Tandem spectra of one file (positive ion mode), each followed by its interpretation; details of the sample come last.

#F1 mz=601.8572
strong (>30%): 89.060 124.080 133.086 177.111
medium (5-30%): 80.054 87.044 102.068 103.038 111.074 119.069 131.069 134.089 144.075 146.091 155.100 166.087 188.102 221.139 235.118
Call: Small ions: 166.087 C9H12NO2+, 146.091 C5H12N3O2+, 144.075 C5H10N3O2+, 133.086 C6H13O3+, 119.069 C5H11O3+, 103.038 C4H7O3+, 89.060 C4H9O2+, 87.044 C4H7O2+. No confident formula. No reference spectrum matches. tR 4.1 min.

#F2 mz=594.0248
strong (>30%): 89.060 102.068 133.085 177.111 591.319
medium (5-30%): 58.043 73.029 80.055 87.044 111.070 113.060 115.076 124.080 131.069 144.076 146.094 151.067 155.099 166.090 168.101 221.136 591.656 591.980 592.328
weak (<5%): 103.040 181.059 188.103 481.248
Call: Small ions: 89.060 C4H9O2+, 87.044 C4H7O2+, 73.029 C3H5O2+. No confident formula. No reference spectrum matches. tR 4.4 min.

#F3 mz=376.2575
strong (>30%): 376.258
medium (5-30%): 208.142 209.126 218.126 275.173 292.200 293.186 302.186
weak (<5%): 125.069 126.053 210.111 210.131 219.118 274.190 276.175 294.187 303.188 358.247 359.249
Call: Likely CC(C)(C)C(=O)Nc1cc(NC(=O)C(C)(C)C)cc(NC(=O)C(C)(C)C)c1 (C21H33N3O3, [M+H]+). Class: Benzene and substituted derivatives. Confidence 0.71. tR 5.6 min.
Fragment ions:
m/z 210.111 C11H16NO3+
m/z 274.190 C16H24N3O+
m/z 275.173 C16H23N2O2+ (*c1cc(NC(=O)C(C)(C)C)cc(NC(=O)C(C)(C)C)c1)
m/z 292.200 C16H26N3O2+ (*Nc1cc(NC(=O)C(C)(C)C)cc(NC(=O)C(C)(C)C)c1)
m/z 293.186 C16H25N2O3+
m/z 302.186 C17H24N3O2+
m/z 358.247 C21H32N3O2+
m/z 376.258 C21H34N3O3+ (precursor)
Structure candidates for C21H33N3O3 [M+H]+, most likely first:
CC(C)(C)C(=O)Nc1cc(NC(=O)C(C)(C)C)cc(NC(=O)C(C)(C)C)c1, p=71%
other, p=29%

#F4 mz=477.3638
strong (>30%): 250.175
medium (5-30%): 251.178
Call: Tentative formulas, best first: C23H49N4O6+, score 0.14. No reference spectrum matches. tR 5.0 min.

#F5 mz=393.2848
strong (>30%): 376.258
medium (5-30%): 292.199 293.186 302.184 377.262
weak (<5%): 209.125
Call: Tentatively CC(C)(C)C(=O)Nc1cc(NC(=O)C(C)(C)C)cc(NC(=O)C(C)(C)C)c1 (C21H33N3O3, [M+NH4]+). Class: Benzene and substituted derivatives. Confidence 0.67. tR 5.6 min.
Fragment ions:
m/z 293.186 C16H25N2O3+
m/z 376.258 C21H34N3O3+
Structure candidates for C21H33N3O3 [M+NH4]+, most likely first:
CC(C)(C)C(=O)Nc1cc(NC(=O)C(C)(C)C)cc(NC(=O)C(C)(C)C)c1, p=67%
N-[3,5-bis(2-methylbutanoylamino)phenyl]-2-methylbutanamide, CCC(C)C(=O)Nc1cc(NC(=O)C(C)CC)cc(NC(=O)C(C)CC)c1, p=5%
other, p=28%

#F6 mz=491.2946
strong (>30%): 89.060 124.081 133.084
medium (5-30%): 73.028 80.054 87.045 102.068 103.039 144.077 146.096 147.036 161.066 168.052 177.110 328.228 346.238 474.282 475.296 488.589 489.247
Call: Small ions: 146.096 C10H12N+, 103.039 C4H7O3+, 89.060 C4H9O2+, 87.045 C4H7O2+, 73.028 C3H5O2+. No confident formula. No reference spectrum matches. tR 4.3 min.

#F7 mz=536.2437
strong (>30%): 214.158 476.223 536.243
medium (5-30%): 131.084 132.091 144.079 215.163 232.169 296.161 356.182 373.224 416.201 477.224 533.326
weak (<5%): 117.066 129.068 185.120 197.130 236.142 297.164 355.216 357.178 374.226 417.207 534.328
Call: Losses from the precursor: C2H4O2 to 476.223, C6H12O6 to 356.182. No confident formula. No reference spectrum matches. tR 5.7 min.

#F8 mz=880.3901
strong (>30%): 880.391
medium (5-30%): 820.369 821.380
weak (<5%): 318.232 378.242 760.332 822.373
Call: Tentative composition C54H55N3NaO7+. Confidence 0.51. tR 6.4 min.
Fragment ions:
m/z 820.369 C52H51N3NaO5+
m/z 880.391 C54H55N3NaO7+ (precursor)
Structure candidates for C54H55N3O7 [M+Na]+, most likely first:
CC(=O)OC1C=CC2CCCC23CCC24CCCC2C=C2C=CC(c5ccc(CCc6c(O)c(O)c7c(O)cccc7c6C=Cc6ccc(O)c(O)c6)cc5)NC2C4(c2c[nH]cn2)C13 (in silico), p=11%
other, p=89%

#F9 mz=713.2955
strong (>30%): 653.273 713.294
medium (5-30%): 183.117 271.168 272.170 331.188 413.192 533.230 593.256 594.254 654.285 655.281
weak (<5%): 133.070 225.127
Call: Tentative composition C32H50NaO16+. Confidence 0.65. tR 5.9 min.
Fragment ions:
m/z 183.117 C14H15+
m/z 225.127 C16H17O+
m/z 413.192 C22H30NaO6+
m/z 594.254 C26H42O15+•
m/z 653.273 C30H46NaO14+
m/z 713.294 C32H50NaO16+ (precursor)

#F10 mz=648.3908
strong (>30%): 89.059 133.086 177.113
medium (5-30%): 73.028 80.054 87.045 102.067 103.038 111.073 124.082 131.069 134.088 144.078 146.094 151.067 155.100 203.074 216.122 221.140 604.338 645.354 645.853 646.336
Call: Small ions: 103.038 C4H7O3+, 89.059 C4H9O2+, 87.045 C4H7O2+, 73.028 C3H5O2+. No confident formula. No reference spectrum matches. tR 4.2 min.

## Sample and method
Acquired on: impact
This injection: method: C18 RP-UHPLC, Bruker Maxis Impact, positive mode LC-MS/MS; run type: blank
